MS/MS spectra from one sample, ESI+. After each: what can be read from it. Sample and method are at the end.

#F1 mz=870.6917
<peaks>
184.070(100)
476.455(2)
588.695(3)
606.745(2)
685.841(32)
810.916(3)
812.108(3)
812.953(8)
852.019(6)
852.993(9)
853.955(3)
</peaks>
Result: Ion formula probably C50H97NO8P+. Elutes at 65.6 min.

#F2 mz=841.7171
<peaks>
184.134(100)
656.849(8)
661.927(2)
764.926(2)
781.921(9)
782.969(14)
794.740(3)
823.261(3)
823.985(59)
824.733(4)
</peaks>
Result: A weak lead: SM 44:2;O2, C49H97N2O6P, [M+H]+. A better scan would help confirm this. Estimated probability 0.59. Elutes at 65.6 min.
Peak formulas, by exact mass: 184.134: C10H18NO2+

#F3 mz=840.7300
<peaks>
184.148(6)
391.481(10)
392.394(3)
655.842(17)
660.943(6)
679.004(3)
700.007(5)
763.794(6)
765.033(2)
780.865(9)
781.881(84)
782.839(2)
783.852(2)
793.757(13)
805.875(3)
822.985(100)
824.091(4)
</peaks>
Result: Ion formula probably C50H98NO8+. A better scan would help confirm this. Some main peaks are unassigned, so the spectrum may be mixed. Elutes at 65.6 min.

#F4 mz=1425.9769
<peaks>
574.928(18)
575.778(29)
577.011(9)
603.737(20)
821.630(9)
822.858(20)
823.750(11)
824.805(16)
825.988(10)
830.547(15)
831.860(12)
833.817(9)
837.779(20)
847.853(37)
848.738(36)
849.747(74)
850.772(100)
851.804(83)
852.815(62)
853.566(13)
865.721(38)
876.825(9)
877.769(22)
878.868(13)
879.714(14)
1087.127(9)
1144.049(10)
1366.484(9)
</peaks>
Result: Ion formula probably C77H144NaO17P2+. A better scan would help confirm this. Some main peaks are unassigned, so the spectrum may be mixed. Elutes at 65.7 min.

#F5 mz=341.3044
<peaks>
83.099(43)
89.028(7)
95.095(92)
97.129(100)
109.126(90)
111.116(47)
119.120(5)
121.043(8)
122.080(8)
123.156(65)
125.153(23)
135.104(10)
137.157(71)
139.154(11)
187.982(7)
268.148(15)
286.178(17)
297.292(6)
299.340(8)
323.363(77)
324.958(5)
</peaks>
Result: Composition C21H41O3+; not identified further. A better scan would help confirm this. Some main peaks are unassigned, so the spectrum may be mixed. Elutes at 65.7 min.

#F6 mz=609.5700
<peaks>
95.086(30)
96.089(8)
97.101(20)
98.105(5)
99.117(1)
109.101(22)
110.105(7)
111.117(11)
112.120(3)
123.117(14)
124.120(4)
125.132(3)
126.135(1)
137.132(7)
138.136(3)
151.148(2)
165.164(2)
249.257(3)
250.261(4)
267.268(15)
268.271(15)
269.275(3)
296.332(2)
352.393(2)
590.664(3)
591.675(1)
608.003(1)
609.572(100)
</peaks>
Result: Ion formula probably C39H75O4+. What was isolated is the M+2 isotope of that ion. Estimated probability 0.69. Elutes at 65.7 min.

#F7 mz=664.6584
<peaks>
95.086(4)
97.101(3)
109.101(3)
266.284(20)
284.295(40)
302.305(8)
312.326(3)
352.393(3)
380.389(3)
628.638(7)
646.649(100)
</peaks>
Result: A weak lead: Cer 43:1;O2, C43H85NO3, [M+H]+. Estimated probability 0.60. Elutes at 65.7 min.
Peak formulas, by exact mass: 95.086: C7H11+; 266.284: C18H36N+; 284.295: C18H38NO+; 302.305: C18H40NO2+; 628.638: C43H82NO+ (2 H2O lost); 646.649: C43H84NO2+ (H2O lost)

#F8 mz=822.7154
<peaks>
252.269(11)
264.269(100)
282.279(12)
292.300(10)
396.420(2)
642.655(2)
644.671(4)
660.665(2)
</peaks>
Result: A weak lead: HexCer 44:1;O2, C50H97NO8, [M+H-H2O]+. Estimated probability 0.51. Elutes at 65.7 min.
Peak formulas, by exact mass: 252.269: C17H34N+; 264.269: C18H34N+; 282.279: C18H36NO+; 292.300: C20H38N+; 644.671: C44H86NO+ (C6H10O6 lost)

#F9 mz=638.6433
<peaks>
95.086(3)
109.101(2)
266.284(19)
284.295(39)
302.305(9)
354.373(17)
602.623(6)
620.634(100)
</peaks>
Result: Probably Cer 41:0;O2, C41H83NO3, as [M+H]+. Estimated probability 0.82. Elutes at 65.7 min.
Peak formulas, by exact mass: 266.284: C18H36N+; 284.295: C18H38NO+; 302.305: C18H40NO2+; 354.373: C23H48NO+; 602.623: C41H80NO+ (2 H2O lost); 620.634: C41H82NO2+ (H2O lost)

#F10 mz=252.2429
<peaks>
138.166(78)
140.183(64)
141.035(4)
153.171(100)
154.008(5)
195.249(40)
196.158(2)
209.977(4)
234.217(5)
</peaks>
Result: Composition C15H30N3+; not identified further. A better scan would help confirm this. Some main peaks are unassigned, so the spectrum may be mixed. Elutes at 65.7 min.

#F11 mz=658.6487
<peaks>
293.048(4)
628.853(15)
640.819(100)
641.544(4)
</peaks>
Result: Composition C44H84NO2+; not identified further. A better scan would help confirm this. Some main peaks are unassigned, so the spectrum may be mixed. Elutes at 65.8 min.

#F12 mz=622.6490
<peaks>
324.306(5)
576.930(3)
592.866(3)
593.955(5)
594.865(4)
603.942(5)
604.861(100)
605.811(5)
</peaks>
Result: Ion formula probably C41H84NO2+. A better scan would help confirm this. Elutes at 65.9 min.

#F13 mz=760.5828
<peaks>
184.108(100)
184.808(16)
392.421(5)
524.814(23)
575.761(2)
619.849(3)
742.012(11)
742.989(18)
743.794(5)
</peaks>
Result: Ion formula probably C42H83NO8P+. Estimated probability 0.85. Elutes at 65.9 min.

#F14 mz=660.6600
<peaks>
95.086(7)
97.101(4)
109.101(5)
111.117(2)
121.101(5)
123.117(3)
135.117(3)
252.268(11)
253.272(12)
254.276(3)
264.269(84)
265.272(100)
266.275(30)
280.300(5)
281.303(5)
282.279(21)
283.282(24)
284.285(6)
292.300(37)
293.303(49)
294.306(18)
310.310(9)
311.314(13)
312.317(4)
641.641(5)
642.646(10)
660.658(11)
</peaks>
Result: Fragments with one fitting formula: 109.101 C8H13+, 95.086 C7H11+. Elutes at 65.9 min.

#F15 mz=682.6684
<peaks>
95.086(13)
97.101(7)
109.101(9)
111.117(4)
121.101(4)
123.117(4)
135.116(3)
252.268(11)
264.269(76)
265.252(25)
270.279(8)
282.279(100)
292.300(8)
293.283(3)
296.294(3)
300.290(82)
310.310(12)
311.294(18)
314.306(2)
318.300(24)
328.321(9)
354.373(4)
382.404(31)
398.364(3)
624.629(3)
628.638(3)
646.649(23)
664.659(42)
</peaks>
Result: Likely formula C43H87NO4 ([M+H]+, ion C43H88NO4+). Likely class: Sphingolipids. Estimated probability 0.97. Elutes at 65.9 min.
Peak formulas, by exact mass: 95.086: C7H11+; 97.101: C7H13+; 109.101: C8H13+; 111.117: C8H15+; 121.101: C9H13+; 123.117: C9H15+; 252.268: C17H34N+; 264.269: C18H34N+; 265.252: C18H33O+; 270.279: C17H36NO+; 282.279: C18H36NO+; 292.300: C20H38N+; 300.290: C18H38NO2+; 310.310: C20H40NO+; 311.294: C20H39O2+; 318.300: C18H40NO3+; 328.321: C20H42NO2+; 382.404: C25H52NO+; 646.649: C43H84NO2+ (2 H2O lost); 664.659: C43H86NO3+ (H2O lost)

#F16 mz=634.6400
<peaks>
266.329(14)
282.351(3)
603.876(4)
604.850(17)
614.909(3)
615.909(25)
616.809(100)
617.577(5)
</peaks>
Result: Ion formula probably C42H82NO2+. What was isolated is the M+2 isotope of that ion. Elutes at 66.1 min.

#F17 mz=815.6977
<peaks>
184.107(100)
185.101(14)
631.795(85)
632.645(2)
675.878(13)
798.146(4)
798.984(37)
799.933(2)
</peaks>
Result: Ion formula probably C47H96N2O6P+. Some main peaks are unassigned, so the spectrum may be mixed. Elutes at 66.1 min.

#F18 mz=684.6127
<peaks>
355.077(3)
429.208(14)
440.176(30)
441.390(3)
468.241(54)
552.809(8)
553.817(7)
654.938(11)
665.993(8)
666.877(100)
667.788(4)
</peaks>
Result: Ion formula probably C41H82NO6+. Some main peaks are unassigned, so the spectrum may be mixed. Elutes at 66.3 min.

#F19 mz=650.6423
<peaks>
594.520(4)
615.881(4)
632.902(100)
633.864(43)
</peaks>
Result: Ion formula probably C42H84NO3+. Elutes at 66.3 min.

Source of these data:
Organism: Homo sapiens
Acquired on: LTQ Orbitrap Velos
Preparation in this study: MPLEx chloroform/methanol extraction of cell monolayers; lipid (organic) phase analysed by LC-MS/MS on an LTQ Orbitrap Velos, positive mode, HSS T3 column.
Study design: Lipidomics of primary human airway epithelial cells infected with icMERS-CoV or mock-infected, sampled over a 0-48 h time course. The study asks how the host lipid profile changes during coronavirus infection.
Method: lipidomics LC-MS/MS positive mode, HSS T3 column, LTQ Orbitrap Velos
Material: primary human airway epithelial cells
Time: 12 h
Treatment: mock infection
Data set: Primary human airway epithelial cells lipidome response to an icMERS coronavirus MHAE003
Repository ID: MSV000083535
